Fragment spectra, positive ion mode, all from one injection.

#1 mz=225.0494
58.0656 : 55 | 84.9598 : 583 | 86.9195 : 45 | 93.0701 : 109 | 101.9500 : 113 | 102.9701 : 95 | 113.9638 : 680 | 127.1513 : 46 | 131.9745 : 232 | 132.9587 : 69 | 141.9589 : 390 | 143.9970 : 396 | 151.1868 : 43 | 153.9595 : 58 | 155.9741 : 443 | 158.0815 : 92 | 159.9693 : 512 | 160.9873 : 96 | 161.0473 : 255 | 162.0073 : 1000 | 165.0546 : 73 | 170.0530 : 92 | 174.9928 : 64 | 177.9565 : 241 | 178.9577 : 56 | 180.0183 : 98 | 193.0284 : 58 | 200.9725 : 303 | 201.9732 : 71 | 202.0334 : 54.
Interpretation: No confident formula. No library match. Retention time: 219 s.

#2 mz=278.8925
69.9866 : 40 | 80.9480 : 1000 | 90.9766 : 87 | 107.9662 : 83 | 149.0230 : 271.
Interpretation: Reads as inorganic or metal-containing ion. This scan alone may not settle the call. Confidence 0.78. Retention time: 272 s.

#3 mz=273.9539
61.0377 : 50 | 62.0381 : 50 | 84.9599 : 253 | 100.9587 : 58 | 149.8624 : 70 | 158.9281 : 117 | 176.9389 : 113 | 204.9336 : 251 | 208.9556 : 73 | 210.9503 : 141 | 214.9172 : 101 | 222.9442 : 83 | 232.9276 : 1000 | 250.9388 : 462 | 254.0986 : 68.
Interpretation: Reads as inorganic or metal-containing ion. Confidence 0.80. Retention time: 275 s.

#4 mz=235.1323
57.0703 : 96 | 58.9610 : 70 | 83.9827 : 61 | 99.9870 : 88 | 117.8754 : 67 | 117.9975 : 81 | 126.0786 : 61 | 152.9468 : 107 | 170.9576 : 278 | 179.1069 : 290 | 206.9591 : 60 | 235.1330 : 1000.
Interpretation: Ion formula probably C14H19O3+. Retention time: 323 s.

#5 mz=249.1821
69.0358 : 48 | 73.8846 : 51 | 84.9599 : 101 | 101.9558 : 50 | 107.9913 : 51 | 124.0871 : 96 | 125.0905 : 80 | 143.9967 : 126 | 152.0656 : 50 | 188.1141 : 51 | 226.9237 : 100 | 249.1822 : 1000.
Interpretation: The ion is C14H26NaO2+. This ion alone may not settle the call. Retention time: 331 s.

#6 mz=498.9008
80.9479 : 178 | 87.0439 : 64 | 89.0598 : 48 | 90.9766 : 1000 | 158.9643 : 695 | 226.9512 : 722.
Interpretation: Reads as salt cluster ion (C7H3O10F6Na6+). Confidence 0.96. Retention time: 446 s.

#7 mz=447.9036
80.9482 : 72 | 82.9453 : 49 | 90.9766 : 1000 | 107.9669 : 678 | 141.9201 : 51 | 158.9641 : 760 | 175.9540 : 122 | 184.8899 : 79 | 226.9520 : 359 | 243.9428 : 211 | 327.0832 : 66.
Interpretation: Reads as inorganic or metal-containing ion. Confidence 0.80. Retention time: 484 s.

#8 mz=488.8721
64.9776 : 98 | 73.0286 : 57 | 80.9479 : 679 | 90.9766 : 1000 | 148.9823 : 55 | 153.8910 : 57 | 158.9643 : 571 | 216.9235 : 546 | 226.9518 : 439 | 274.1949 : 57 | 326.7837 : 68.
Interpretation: Reads as inorganic or metal-containing ion. Confidence 0.80. Retention time: 497 s.

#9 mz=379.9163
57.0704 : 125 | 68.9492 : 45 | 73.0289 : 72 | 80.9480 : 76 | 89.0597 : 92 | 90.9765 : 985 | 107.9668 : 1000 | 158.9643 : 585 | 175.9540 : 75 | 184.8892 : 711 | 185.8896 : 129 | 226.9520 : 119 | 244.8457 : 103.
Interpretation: Reads as inorganic or metal-containing ion. Confidence 0.80. Retention time: 501 s.

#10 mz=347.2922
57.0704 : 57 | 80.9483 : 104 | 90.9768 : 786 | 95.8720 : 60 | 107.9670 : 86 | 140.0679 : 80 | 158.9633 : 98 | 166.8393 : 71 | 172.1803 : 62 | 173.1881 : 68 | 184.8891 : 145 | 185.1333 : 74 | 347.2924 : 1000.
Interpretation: No confident formula. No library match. Retention time: 501 s.

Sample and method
Mass spectrometer: Q Exactive
Run type: blank
Study: SEED - Fpr1
Tags: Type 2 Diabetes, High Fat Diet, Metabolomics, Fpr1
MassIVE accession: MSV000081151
